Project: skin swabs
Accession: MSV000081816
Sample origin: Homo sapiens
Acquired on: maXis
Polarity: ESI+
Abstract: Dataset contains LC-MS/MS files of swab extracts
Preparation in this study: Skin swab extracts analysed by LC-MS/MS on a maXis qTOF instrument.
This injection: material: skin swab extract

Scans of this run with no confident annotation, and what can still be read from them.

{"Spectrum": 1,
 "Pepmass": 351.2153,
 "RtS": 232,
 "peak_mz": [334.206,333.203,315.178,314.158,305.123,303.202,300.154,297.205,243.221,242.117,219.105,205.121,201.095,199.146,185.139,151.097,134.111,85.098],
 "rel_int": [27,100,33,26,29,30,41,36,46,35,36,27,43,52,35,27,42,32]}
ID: Ion formula probably C20H31O5+. Some main peaks are unassigned, so the spectrum may be mixed.

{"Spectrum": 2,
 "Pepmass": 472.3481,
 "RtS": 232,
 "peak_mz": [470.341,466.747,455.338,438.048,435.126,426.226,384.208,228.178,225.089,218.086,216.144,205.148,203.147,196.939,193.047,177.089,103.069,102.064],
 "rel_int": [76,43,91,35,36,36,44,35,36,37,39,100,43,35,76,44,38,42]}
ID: Fragments with one fitting formula: 102.064 C3H8N3O+.

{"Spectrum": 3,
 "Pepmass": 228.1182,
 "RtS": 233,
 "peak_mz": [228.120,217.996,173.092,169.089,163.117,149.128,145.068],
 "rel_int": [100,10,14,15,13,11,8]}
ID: The ion is C9H19NNaO4+. This ion alone may not settle the call.

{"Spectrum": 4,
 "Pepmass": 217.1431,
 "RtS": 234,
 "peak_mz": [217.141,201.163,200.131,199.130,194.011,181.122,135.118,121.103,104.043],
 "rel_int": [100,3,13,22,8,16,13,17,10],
 "assignment": ["C11H21O4+ (precursor)","","","C11H19O3+","","C11H17O2+","C10H15+","C9H13+",""]}
ID: Ion formula probably C11H21O4+.
Chance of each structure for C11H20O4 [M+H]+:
0.14 VB-E, CC(C)CCC(O)C1C(=O)OCC1CO
0.05 Undecanedioic acid, O=C(O)CCCCCCCCCC(=O)O
0.04 3,4-dihydroxy-5-methyl-6-pentyloxan-2-one, CCCCCC1OC(=O)C(O)C(O)C1C
0.77 none of these

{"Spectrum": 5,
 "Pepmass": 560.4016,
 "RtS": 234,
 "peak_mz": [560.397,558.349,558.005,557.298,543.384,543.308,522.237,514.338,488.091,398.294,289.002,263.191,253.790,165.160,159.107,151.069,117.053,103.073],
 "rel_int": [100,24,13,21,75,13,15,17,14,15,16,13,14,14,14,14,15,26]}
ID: Fragments with one fitting formula: 117.053 C5H9O3+.

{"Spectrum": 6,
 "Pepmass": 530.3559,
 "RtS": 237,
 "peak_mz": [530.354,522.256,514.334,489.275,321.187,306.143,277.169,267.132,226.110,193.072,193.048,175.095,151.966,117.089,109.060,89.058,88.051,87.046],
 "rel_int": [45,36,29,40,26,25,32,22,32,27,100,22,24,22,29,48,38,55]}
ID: Fragments with one fitting formula: 89.058 C4H9O2+, 87.046 C4H7O2+. Often a marker: 89.058 (polyethylene glycol unit); isomers are possible. Tentative formulas, best first: C26H54NNaO6P+ (80% of fragment height).

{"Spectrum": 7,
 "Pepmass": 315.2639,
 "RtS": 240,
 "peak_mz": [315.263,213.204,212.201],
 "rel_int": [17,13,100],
 "assignment": ["C17H35N2O3+ (precursor)","","C13H26NO+"]}
ID: Tentatively 2-[3-(decanoylamino)propyl-dimethylazaniumyl]acetate, CCCCCCCCCC(=O)NCCC[N+](C)(C)CC(=O)[O-] (C17H34N2O3, [M+H]+).
Chance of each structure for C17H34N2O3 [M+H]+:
0.53 2-[3-(decanoylamino)propyl-dimethylazaniumyl]acetate, CCCCCCCCCC(=O)NCCC[N+](C)(C)CC(=O)[O-]
0.47 none of these

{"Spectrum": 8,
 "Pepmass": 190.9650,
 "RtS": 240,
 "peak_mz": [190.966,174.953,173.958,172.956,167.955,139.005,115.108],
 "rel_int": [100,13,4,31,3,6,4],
 "assignment": ["C7H5Cl2O2+ (precursor)","","","C7H3Cl2O+","","",""]}
ID: Ion C7H5Cl2O2+, likely [M+H]+ of C7H4Cl2O2; structure open. Class: Benzene and substituted derivatives. This scan alone may not settle the call.
Chance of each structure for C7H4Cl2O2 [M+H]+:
0.29 2,4-Dichlorobenzoic acid, O=C(O)c1ccc(Cl)cc1Cl
0.16 2,6-dichlorobenzoic acid, O=C(O)c1c(Cl)cccc1Cl
0.06 2,5-dichlorobenzoic acid, O=C(O)c1cc(Cl)ccc1Cl
0.05 3,4-dichlorobenzoic acid, O=C(O)c1ccc(Cl)c(Cl)c1
0.44 none of these

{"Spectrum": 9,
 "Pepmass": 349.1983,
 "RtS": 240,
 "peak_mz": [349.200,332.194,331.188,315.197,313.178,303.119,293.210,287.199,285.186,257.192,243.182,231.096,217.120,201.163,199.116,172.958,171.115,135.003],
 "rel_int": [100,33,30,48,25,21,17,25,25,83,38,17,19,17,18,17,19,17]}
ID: Ion formula probably C20H29O5+.

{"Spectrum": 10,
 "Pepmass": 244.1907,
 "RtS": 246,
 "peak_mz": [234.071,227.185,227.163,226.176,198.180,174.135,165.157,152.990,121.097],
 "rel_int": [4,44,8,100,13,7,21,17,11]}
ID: The ion is C13H26NO3+. This scan alone may not settle the call.

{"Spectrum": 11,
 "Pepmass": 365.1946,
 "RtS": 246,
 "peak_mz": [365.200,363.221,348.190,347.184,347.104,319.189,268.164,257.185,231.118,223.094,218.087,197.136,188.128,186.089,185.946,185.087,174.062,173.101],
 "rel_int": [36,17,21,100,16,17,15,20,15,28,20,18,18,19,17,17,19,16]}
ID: Ion formula probably C20H29O6+.

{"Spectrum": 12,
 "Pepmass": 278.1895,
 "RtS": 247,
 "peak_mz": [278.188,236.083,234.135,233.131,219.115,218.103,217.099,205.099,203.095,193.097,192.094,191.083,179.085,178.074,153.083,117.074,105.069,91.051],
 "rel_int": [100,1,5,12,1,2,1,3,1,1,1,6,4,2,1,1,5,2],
 "assignment": ["C20H24N+ (precursor)","","","C18H17+","C17H15+","","","C16H13+","","","","","C14H11+","","","","C8H9+",""]}
ID: The ion is C20H24N+. Class: Dibenzocycloheptenes. This scan alone may not settle the call.

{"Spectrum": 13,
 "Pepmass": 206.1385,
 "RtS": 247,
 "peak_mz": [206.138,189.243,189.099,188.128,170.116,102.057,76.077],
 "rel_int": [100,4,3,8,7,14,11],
 "assignment": ["C9H20NO4+ (precursor)","","","C9H18NO3+","C9H16NO2+","","C3H10NO+"]}
ID: [M+H]+ of C9H19NO4, probably Dexpanthenol, CC(C)(CO)C(O)C(=O)NCCCO. Class: Fatty Acyls.
Chance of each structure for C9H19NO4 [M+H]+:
0.81 Dexpanthenol, CC(C)(CO)C(O)C(=O)NCCCO
0.19 none of these

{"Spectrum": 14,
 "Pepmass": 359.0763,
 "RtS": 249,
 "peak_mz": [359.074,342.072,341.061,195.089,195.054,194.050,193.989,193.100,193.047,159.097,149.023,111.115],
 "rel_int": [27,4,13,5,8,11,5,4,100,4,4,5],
 "assignment": ["C18H15O8+ (precursor)","","C18H13O7+","","","","","C15H13+","C10H9O4+","","C8H5O3+",""]}
ID: Ion C18H15O8+, likely [M+H]+ of C18H14O8; structure open.
Chance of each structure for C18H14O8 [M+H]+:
0.15 O=C(OCCOC(=O)c1ccc2c(c1)OCO2)c1ccc2c(c1)OCO2
0.13 O=C(O)c1ccccc1C(=O)OCCOC(=O)c1ccccc1C(=O)O
0.11 4-[2-(4-carboxybenzoyl)oxyethoxycarbonyl]benzoic acid, O=C(O)c1ccc(C(=O)OCCOC(=O)c2ccc(C(=O)O)cc2)cc1
0.05 3-[2-(3-carboxybenzoyl)oxyethoxycarbonyl]benzoic acid, O=C(O)c1cccc(C(=O)OCCOC(=O)c2cccc(C(=O)O)c2)c1
0.56 none of these

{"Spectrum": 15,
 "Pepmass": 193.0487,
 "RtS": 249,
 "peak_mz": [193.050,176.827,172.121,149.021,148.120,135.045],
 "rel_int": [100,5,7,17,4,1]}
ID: The ion is C10H9O4+. This scan alone may not settle the call.

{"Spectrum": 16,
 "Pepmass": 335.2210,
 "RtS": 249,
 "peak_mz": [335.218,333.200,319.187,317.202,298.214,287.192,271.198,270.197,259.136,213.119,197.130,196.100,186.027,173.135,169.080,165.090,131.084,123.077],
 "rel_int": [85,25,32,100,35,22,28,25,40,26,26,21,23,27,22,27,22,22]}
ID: Ion formula probably C20H31O4+. This scan alone may not settle the call. Some main peaks are unassigned, so the spectrum may be mixed.

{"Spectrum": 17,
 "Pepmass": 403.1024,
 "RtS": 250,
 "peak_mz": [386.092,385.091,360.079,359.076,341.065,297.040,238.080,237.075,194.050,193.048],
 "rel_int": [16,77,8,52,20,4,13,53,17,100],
 "assignment": ["","C20H17O8+","","C18H15O8+","C18H13O7+","C16H9O6+","","C12H13O5+","","C10H9O4+"]}
ID: Tentatively O=C(O)c1ccc(C(=O)OCCOC(=O)c2ccc(C(=O)OCCO)cc2)cc1 (C20H18O9, [M+H]+). Class: Benzene and substituted derivatives.
Chance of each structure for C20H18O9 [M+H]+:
0.56 O=C(O)c1ccc(C(=O)OCCOC(=O)c2ccc(C(=O)OCCO)cc2)cc1
0.03 O=C(O)c1ccc(C(=O)OCCOCCOC(=O)c2ccc(C(=O)O)cc2)cc1
0.41 none of these

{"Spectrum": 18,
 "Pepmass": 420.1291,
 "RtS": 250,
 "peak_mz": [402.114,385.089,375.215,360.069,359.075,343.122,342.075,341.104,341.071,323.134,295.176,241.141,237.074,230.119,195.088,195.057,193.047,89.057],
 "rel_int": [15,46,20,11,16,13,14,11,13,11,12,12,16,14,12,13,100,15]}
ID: The ion is C20H22NO9+. This scan alone may not settle the call.

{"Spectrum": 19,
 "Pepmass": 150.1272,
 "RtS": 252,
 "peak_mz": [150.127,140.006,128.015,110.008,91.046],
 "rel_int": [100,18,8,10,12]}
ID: Ion formula probably C10H16N+.

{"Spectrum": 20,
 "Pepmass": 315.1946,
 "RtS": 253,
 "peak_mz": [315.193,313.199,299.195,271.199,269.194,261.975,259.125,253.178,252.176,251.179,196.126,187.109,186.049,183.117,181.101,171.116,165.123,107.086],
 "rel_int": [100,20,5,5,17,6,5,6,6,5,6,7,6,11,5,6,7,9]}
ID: Ion formula probably C20H27O3+.

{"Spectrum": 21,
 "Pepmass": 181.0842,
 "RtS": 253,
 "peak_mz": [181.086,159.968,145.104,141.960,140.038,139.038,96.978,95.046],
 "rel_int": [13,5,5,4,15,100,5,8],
 "assignment": ["C10H13O3+ (precursor)","","","","","C7H7O3+","",""]}
ID: [M+H]+ of C10H12O3, probably Propylparaben, CCCOC(=O)c1ccc(O)cc1.
Chance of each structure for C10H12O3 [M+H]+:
0.74 Propylparaben, CCCOC(=O)c1ccc(O)cc1
0.05 Isopropylparaben, CC(C)OC(=O)c1ccc(O)cc1
0.21 none of these

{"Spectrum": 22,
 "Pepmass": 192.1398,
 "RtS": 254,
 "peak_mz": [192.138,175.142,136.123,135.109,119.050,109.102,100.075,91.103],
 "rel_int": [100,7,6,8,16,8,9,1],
 "assignment": ["C12H18NO+ (precursor)","","","","C8H7O+","C8H13+","C5H10NO+",""]}
ID: Tentatively DEET, CCN(CC)C(=O)c1cccc(C)c1 (C12H17NO, [M+H]+). Class: Benzene and substituted derivatives.
Chance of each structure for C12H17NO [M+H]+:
0.69 DEET, CCN(CC)C(=O)c1cccc(C)c1
0.31 none of these

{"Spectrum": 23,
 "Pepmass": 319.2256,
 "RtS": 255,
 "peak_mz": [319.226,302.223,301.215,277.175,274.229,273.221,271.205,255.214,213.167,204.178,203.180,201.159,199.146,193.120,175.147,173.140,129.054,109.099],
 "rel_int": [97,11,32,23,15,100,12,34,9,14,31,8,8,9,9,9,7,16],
 "assignment": ["C20H31O3+ (precursor)","","C20H29O2+","","","C19H29O+","C19H27O+","","","","C15H23+","","C15H19+","C12H17O2+","C13H19+","","C6H9O3+","C8H13+"]}
ID: Ion C20H31O3+, likely [M+H]+ of C20H30O3; structure open.
Chance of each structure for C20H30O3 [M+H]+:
0.24 Isosteviol, CC12CCC3C(CCC4C(C)(C(=O)O)CCCC34C)(CC1=O)C2
0.76 none of these

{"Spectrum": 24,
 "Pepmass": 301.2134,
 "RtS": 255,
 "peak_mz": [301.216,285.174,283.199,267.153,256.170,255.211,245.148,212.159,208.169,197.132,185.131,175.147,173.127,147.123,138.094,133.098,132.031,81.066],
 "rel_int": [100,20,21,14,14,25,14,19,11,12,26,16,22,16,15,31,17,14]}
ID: Ion formula probably C20H29O2+. This scan alone may not settle the call. Some main peaks are unassigned, so the spectrum may be mixed.

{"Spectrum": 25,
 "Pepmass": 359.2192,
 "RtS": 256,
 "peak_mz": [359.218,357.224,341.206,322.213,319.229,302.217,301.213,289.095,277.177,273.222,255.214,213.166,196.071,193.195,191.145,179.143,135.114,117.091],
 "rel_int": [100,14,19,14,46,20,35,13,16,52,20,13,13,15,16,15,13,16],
 "assignment": ["C20H32NaO4+ (precursor)","","C20H30NaO3+","","C20H31O3+","","","","","C19H29O+","","","","C14H25+","C13H19O+","C12H19O+","","C6H13O2+"]}
ID: Ion formula probably C20H32NaO4+. This scan alone may not settle the call.
